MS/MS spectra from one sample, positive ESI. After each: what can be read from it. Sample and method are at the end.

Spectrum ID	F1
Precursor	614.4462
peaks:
227.200 1000 C14H27O2+
614.448 468 precursor
597.425 176 C30H61O11+ loss of NH3
228.203 148
133.084 81 C6H13O3+
359.279 52
598.424 50
309.189 39
419.229 39
225.178 38
612.466 35
315.243 33
Tentatively CCCCCCCCCCCC(=O)OCCOCCOCCOCCOCCOCCOCCOCCOCCO or a related isomer (C30H60O11, [M+NH4]+). (p = 0.66). RT 6.0 min.
Candidates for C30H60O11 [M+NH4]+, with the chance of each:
  CCCCCCCCCCCC(=O)OCCOCCOCCOCCOCCOCCOCCOCCOCCO, p=0.66
  none of these, p=0.34

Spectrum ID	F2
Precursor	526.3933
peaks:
227.200 1000 C14H27O2+
509.369 362 C26H53O9+ loss of NH3
510.369 267 C25H52NO9+ loss of CH4
526.395 262 precursor
228.204 197
524.407 102
149.053 87
133.080 68
229.201 66
421.321 66
337.232 64
464.209 60
510.316 59
359.273 57
465.343 57 C24H49O8+ loss of C2H7NO
228.891 56
507.385 56
411.129 53
115.960 52
511.359 52
221.138 50 C10H21O5+
523.607 50
382.867 49
402.052 43
327.194 34
The ion is C26H56NO9+. This scan alone may not settle the call. (p = 0.95). RT 6.0 min.

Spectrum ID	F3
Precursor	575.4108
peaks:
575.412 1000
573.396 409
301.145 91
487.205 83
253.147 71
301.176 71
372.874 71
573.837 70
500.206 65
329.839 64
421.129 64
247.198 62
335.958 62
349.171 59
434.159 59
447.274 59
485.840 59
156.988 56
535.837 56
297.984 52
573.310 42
Ion formula probably C36H56NaO4+. This ion alone may not settle the call. RT 6.2 min.

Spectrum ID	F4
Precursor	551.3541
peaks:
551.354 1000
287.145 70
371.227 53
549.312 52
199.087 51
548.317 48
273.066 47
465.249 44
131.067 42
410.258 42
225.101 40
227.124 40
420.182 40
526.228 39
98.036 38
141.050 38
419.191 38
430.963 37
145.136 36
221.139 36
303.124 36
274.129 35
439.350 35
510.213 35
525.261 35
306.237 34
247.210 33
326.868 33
Ion formula probably C29H52NaO8+. This ion alone may not settle the call. RT 6.2 min.

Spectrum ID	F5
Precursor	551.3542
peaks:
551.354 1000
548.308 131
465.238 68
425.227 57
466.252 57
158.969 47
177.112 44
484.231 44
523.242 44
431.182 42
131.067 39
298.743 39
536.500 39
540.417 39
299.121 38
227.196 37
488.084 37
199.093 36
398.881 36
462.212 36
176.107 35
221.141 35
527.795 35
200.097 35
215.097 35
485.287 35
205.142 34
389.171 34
Ion formula probably C29H52NaO8+. This ion alone may not settle the call. RT 6.2 min.

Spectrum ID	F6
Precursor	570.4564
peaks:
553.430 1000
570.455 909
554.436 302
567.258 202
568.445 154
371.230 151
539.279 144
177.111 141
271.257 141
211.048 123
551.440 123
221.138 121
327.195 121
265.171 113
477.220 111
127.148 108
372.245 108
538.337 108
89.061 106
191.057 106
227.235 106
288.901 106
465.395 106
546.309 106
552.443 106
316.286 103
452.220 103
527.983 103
Ion formula probably C29H64NO9+. This scan alone may not settle the call. RT 6.5 min.

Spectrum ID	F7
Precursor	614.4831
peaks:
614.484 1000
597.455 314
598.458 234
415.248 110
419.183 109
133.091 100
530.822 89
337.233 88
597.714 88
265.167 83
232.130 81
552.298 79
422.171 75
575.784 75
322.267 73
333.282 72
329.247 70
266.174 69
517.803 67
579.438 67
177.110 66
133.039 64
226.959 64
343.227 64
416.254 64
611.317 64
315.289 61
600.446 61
The ion is C31H68NO10+. This scan alone may not settle the call. RT 6.5 min.

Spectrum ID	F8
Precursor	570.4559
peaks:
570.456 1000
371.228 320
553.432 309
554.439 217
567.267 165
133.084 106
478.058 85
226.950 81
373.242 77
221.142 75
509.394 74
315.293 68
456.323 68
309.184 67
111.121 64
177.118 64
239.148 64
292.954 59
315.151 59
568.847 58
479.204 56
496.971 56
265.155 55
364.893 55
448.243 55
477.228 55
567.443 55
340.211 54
Ion formula probably C29H64NO9+. This scan alone may not settle the call. RT 6.5 min.

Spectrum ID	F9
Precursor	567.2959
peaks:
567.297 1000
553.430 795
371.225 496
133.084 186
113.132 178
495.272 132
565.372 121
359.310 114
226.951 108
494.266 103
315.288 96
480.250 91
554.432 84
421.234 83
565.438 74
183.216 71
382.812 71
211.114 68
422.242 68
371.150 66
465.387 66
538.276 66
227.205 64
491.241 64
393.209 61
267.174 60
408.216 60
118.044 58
The ion is C34H39N4O4+. This scan alone may not settle the call. RT 6.7 min.

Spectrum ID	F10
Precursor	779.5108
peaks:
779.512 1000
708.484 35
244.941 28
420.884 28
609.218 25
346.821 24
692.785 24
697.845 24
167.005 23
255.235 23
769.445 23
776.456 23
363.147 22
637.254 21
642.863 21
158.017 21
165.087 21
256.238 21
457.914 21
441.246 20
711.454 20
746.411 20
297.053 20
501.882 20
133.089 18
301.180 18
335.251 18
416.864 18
Ion formula probably C38H76NaO14+. This ion alone may not settle the call. RT 7.1 min.

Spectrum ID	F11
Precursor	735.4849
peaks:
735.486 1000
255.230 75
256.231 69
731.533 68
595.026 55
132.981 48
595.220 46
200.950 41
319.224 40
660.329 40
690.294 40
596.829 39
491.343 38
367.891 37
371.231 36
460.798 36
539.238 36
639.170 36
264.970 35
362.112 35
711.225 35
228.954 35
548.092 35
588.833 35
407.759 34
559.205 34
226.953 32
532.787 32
The ion is C36H72NaO13+. This ion alone may not settle the call. RT 7.2 min.

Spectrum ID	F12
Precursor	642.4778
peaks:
255.231 1000 C16H31O2+
642.481 509 precursor
625.450 349 C32H65O11+ loss of NH3
639.412 329
256.236 223
640.288 119
535.238 104
177.110 97
532.238 92
640.414 90
575.405 86
639.274 86
257.243 79
617.756 72
632.425 70
319.223 67 C20H31O3+
119.095 66
463.249 64
179.147 63
486.797 63
518.278 62
607.279 62
360.863 60
554.249 60
403.900 59
528.509 59
592.233 59
621.258 59
Tentatively CCCCCCCCCCCCCC(=O)OCCOCCOCCOCCOCCOCCOCCOCCOCCO or a related isomer (C32H64O11, [M+NH4]+). This scan alone may not settle the call. (p = 0.65). RT 7.2 min.
Candidates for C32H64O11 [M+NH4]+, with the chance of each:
  CCCCCCCCCCCCCC(=O)OCCOCCOCCOCCOCCOCCOCCOCCOCCO, p=0.65
  none of these, p=0.35

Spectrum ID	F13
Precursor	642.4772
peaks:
255.232 1000 C16H31O2+
642.477 705 precursor
625.447 289 C32H65O11+ loss of NH3
256.233 239
639.402 162
177.120 114
639.283 102
626.457 100
555.253 90
575.402 76
640.407 73
640.296 69
551.218 67
580.344 67
597.271 65
626.931 64
493.812 63
265.162 59
579.333 59
592.344 59
109.100 57 C8H13+
317.200 57
226.957 56
253.214 56 C16H29O2+
289.209 56
343.283 56 C20H39O4+
634.744 56
211.209 55
Tentatively CCCCCCCCCCCCCC(=O)OCCOCCOCCOCCOCCOCCOCCOCCOCCO or a related isomer (C32H64O11, [M+NH4]+). This scan alone may not settle the call. (p = 0.65). RT 7.2 min.
Candidates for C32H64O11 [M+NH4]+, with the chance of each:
  CCCCCCCCCCCCCC(=O)OCCOCCOCCOCCOCCOCCOCCOCCOCCO, p=0.65
  none of these, p=0.35

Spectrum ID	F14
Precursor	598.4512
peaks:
255.232 1000 C16H31O2+
598.451 348 precursor
595.370 237
581.423 202 C30H61O10+ loss of NH3
256.234 141
201.213 87
582.428 80
152.155 76
256.260 76 C16H34NO+
344.353 74 C21H46NO2+
596.386 71
383.327 67
533.099 67
257.243 65
575.531 65
506.274 64
191.178 62 C14H23+
325.215 62 C22H29O2+
469.360 62
530.181 62
177.120 61
460.311 61
121.023 60
221.135 60 C17H17+
388.343 58 C22H46NO4+
528.715 57
493.370 55 C26H53O8+
524.258 55
Tentatively CCCCCCCCCCCCCC(=O)OCCOCCOCCOCCOCCOCCOCCOCCO or a related isomer (C30H60O10, [M+NH4]+). This scan alone may not settle the call. (p = 0.65). RT 7.3 min.
Candidates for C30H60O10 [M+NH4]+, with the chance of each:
  CCCCCCCCCCCCCC(=O)OCCOCCOCCOCCOCCOCCOCCOCCO, p=0.65
  none of these, p=0.35

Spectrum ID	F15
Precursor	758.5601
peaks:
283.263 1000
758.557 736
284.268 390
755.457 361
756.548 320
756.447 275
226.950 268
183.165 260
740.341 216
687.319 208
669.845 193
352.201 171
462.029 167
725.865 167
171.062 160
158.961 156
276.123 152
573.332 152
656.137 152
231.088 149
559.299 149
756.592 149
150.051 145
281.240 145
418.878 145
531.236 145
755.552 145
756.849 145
The ion is C38H80NO13+. This scan alone may not settle the call. Much of the strong signal is not assigned to this ion. RT 8.3 min.

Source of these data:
Sample origin: Cyanobacteria
Instrument: maXis
Preparation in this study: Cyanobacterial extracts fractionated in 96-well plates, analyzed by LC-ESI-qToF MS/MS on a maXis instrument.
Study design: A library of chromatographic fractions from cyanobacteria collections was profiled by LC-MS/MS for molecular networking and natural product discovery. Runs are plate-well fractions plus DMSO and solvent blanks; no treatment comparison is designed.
Sample: method: LC-ESI-qToF MS/MS, maXis
Study: Cyanobacteria
